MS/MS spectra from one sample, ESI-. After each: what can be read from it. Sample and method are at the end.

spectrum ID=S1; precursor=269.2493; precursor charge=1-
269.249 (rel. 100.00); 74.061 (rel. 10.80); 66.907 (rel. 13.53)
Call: Best ion formula, uncertain: C17H33O2-. This scan alone may not settle the call. Elutes at 8.6 min. CE 40.

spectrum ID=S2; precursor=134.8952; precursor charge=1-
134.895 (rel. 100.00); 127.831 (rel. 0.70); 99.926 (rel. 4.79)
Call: Likely inorganic or metal-containing ion. This scan alone may not settle the call. Elutes at 8.7 min. CE 40.

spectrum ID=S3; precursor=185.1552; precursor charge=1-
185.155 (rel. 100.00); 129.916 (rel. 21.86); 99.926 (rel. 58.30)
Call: Best ion formula, uncertain: C11H21O2-. This scan alone may not settle the call. The spectrum may be mixed. Elutes at 8.7 min. CE 40.

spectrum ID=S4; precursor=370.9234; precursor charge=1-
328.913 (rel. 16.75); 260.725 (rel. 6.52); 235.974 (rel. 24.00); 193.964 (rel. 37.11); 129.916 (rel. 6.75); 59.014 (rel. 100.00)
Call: Likely inorganic or metal-containing ion. Elutes at 8.8 min. CE 40.

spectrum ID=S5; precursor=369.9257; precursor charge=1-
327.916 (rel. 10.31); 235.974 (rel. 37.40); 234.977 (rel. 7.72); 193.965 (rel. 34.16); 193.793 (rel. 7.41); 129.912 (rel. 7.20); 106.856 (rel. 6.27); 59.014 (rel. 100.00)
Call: Likely inorganic or metal-containing ion. Elutes at 8.8 min. CE 40.

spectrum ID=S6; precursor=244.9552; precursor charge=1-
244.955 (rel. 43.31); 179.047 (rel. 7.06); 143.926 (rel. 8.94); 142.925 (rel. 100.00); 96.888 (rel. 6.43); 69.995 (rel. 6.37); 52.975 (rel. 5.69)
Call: Likely inorganic or metal-containing ion. Elutes at 8.8 min. CE 40.

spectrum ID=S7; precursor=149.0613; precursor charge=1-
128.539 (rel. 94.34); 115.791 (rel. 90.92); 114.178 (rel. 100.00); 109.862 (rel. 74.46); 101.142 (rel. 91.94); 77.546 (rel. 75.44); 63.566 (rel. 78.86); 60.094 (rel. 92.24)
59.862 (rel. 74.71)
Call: Ion formula C9H9O2-; adduct and structure open. This scan alone may not settle the call. Some main peaks are unassigned, so the spectrum may be mixed. The spectrum may be mixed. Elutes at 8.9 min. CE 40.

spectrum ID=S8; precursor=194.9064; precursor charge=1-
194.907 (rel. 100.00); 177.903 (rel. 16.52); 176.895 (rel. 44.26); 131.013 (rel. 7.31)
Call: Likely inorganic or metal-containing ion. This scan alone may not settle the call. Elutes at 8.9 min. CE 40.

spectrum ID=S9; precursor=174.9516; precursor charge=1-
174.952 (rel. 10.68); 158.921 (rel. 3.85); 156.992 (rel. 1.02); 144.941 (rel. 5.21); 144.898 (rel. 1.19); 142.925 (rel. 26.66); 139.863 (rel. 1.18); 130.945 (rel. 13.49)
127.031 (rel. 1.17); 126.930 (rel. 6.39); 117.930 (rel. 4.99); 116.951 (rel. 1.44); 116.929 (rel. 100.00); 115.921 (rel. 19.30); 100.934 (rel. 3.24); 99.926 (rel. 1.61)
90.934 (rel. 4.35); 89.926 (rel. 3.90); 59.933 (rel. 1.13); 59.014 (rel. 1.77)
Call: Likely inorganic or metal-containing ion. Elutes at 8.9 min. CE 40.

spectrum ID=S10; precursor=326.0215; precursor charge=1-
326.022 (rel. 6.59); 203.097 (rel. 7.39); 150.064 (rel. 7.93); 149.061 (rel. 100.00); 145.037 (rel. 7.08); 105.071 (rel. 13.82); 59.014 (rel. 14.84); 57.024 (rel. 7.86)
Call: Not annotated. Elutes at 8.9 min. CE 40.

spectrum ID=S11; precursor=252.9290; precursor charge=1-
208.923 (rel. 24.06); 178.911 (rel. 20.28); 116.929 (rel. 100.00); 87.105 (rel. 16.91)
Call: Likely inorganic or metal-containing ion. The spectrum may be mixed. Elutes at 8.9 min. CE 40.

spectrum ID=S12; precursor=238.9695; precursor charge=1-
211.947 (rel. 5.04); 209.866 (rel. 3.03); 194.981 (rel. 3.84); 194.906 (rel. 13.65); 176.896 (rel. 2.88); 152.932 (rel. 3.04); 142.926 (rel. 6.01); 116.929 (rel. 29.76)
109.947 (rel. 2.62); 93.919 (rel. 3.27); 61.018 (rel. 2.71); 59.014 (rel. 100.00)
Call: Candidate ion formulas, none certain: C6H7O6S2- 0.39. Elutes at 8.9 min. CE 40.

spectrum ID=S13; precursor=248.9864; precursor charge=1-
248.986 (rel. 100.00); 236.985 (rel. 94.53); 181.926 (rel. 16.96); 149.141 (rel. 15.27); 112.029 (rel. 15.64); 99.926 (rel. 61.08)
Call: Likely inorganic or metal-containing ion. Elutes at 8.9 min. CE 40.

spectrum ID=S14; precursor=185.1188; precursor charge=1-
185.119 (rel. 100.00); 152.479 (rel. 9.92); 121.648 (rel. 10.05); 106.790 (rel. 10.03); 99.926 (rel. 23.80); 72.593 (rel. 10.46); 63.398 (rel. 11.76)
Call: Best ion formula, uncertain: C10H17O3-. This scan alone may not settle the call. Elutes at 9.0 min. CE 40.

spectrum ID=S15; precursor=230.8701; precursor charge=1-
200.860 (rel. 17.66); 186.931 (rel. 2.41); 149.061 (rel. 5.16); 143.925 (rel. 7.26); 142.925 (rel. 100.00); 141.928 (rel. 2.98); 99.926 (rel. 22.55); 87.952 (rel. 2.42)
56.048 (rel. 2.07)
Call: Likely inorganic or metal-containing ion. Elutes at 9.0 min. CE 40.

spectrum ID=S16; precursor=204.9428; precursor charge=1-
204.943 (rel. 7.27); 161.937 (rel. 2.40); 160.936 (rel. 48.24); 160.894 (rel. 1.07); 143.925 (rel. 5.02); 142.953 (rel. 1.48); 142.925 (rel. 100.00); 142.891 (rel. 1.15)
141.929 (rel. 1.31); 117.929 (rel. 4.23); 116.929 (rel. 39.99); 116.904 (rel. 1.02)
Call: Likely inorganic or metal-containing ion. Elutes at 9.0 min. CE 40.

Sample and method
Species: Mus musculus
Acquired on: Thermo Q Exactive HF hybrid Orbitrap
Genotype: Shank3b knockout
Material: anterior cingulate cortex
Sample metadata: sample source: Anterior Cingulate Cortex; treatment: KO; chromatography: Reversed phase; Thermo Hypersil GOLD aQ (100 x 2.1mm,1.9um)
Data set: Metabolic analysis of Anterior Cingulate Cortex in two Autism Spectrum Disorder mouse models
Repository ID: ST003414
